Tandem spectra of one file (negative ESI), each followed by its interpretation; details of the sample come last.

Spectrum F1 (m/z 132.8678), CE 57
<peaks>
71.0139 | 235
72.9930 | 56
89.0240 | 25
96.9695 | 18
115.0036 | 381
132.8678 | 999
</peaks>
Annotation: No formula scored well. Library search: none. The spectrum may be mixed. Observed at 582 s.

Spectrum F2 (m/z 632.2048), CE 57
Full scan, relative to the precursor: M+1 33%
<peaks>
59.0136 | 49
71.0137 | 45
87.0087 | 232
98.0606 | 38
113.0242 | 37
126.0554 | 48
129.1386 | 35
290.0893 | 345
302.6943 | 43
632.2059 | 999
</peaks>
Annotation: Composition C23H38NO19-; not identified further. Estimated probability 0.99. Observed at 584 s.
Peaks: m/z 59.0136 C2H3O2-; m/z 71.0137 C3H3O2-; m/z 87.0087 C3H3O3-; m/z 98.0606 C5H8NO-; m/z 113.0242 C5H5O3-; m/z 126.0554 C6H8NO2-; m/z 632.2059 precursor

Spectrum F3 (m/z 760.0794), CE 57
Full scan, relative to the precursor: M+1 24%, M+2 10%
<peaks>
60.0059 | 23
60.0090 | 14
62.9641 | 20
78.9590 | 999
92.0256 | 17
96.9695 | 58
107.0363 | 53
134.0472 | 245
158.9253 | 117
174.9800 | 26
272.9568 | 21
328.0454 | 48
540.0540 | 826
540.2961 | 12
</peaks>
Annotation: No formula scored well. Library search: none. Observed at 585 s.

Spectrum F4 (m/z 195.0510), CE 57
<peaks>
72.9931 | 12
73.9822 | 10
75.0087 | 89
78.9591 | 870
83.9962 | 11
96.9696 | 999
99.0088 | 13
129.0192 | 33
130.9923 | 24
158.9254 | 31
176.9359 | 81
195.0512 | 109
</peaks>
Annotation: Ion formula probably C6H11O7-. The call may need more than this one scan. Some main peaks are unassigned, so the spectrum may be mixed. The spectrum may be mixed. Observed at 590 s.

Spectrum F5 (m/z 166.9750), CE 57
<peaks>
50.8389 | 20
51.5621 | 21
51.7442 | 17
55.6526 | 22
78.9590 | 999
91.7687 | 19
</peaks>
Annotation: Ion C3H4O6P-, likely [M-H]- of C3H5O6P; structure open. This scan alone may not settle the call. Estimated probability 0.86. Observed at 590 s.
Peaks: m/z 78.9590 O3P-
Possible structures for C3H5O6P [M-H]- (probability): Phosphoenolpyruvate, C=C(OP(=O)(O)O)C(=O)O, p=29%; Phosphonopyruvate, O=C(O)C(=O)CP(=O)(O)O, p=3%; phosphono 2-hydroxyprop-2-enoate, C=C(O)C(=O)OP(=O)(O)O, p=3%; something else, p=65%

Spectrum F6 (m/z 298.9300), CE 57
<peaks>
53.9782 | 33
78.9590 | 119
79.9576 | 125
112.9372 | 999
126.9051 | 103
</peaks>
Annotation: Reads as inorganic or metal-containing ion. Estimated probability 0.80. Observed at 592 s.

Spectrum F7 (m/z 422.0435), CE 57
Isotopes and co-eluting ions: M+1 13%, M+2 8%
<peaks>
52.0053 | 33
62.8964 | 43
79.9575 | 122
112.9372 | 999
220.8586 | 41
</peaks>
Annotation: Ranked ion formulas (unconfirmed): C11H20NO12S2- (69% of fragment height). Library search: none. Observed at 592 s.

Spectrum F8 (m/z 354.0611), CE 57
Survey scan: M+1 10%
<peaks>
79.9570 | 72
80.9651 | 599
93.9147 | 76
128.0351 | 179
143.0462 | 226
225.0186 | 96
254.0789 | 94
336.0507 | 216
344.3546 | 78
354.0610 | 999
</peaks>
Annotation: Tentatively Glutathionesulfonic acid, NC(CCC(=O)NC(CS(=O)(=O)O)C(=O)NCC(=O)O)C(=O)O or a related isomer (C10H17N3O9S, [M-H]-). Estimated probability 0.64. Observed at 592 s.
Peaks: m/z 80.9651 HO3S-; m/z 128.0351 C5H6NO3-; m/z 143.0462 C5H7N2O3-; m/z 225.0186 C5H9N2O6S-; m/z 254.0789 C10H12N3O5-; m/z 336.0507 C10H14N3O8S-; m/z 354.0610 precursor
Possible structures for C10H17N3O9S [M-H]- (probability): Glutathionesulfonic acid, NC(CCC(=O)NC(CS(=O)(=O)O)C(=O)NCC(=O)O)C(=O)O, p=64%; NC(CCC(=O)NC(COOOS)C(=O)NCC(=O)O)C(=O)O, p=4%; something else, p=32%

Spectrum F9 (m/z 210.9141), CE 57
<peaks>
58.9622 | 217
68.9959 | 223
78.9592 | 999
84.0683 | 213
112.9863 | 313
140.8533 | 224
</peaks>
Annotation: Reads as inorganic or metal-containing ion. Estimated probability 0.65. Observed at 593 s.

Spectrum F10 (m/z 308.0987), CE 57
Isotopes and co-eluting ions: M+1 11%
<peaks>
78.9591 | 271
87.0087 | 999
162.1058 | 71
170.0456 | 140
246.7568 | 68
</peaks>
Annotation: Tentatively N-acetylneuraminate, CC(=O)NC1C(O)CC(O)(C(=O)O)OC1C(O)C(O)CO or a related isomer (C11H19NO9, [M-H]-). Estimated probability 0.68. Observed at 593 s.
Peaks: m/z 87.0087 C3H3O3-; m/z 170.0456 C7H8NO4-
Possible structures for C11H19NO9 [M-H]- (probability): N-acetylneuraminate, CC(=O)NC1C(O)CC(O)(C(=O)O)OC1C(O)C(O)CO, p=38%; Aceneuramic acid, CC(=O)NC(C(O)CC(=O)C(=O)O)C(O)C(O)C(O)CO, p=25%; CC(=O)NC(C(O)C(O)CO)C1OC(O)(C(=O)O)CC1O, p=5%; CC(=O)NC1C(O)CC2(OC1C(O)C(O)CO)OC2(O)O, p=5%; O=CCNC(C(O)CC(=O)C(=O)O)C(O)C(O)C(O)CO, p=4%; something else, p=23%

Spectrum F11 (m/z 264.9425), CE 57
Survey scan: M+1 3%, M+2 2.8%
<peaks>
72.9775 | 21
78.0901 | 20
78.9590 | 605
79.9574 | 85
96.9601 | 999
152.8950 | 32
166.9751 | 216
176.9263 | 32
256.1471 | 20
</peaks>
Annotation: Reads as inorganic or metal-containing ion. Estimated probability 0.80. Observed at 599 s.

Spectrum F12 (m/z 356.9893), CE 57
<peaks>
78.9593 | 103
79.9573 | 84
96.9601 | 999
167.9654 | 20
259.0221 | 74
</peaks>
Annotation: Composition C8H11N2O10P2-; not identified further. This ion alone may not settle the call. Observed at 600 s.

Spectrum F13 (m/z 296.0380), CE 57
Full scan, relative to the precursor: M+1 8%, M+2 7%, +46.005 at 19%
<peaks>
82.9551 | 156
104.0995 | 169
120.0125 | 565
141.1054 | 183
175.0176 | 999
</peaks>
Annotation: Ion formula probably C8H14N3O5S2-. Estimated probability 0.82. Observed at 602 s.
Peaks: m/z 120.0125 C3H6NO2S-; m/z 175.0176 C5H7N2O3S-

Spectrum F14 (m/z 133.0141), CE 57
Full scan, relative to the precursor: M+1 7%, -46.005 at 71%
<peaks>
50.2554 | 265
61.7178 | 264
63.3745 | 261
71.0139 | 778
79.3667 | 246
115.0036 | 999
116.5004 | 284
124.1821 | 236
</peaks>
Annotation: Composition C4H5O5-; not identified further. Estimated probability 1.00. Observed at 604 s.
Peaks: m/z 71.0139 C3H3O2-; m/z 115.0036 C4H3O4-

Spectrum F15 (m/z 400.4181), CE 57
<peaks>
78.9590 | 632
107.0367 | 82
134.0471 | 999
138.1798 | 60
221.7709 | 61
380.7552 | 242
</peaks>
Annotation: No formula scored well. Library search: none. Observed at 646 s.

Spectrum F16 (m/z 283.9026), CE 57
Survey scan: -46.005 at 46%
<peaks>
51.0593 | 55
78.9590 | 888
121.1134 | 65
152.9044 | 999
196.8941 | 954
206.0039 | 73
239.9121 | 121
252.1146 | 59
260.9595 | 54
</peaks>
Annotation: Reads as inorganic or metal-containing ion. Estimated probability 0.80. Observed at 655 s.

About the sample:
Organism: Homo sapiens
MS platform: Thermo Q Exactive HF hybrid Orbitrap
Treatment: mock infection (DMEM only)
Time: 4 days
Strain: A549
Material: A549 cells
This injection: genotype: Human
Project: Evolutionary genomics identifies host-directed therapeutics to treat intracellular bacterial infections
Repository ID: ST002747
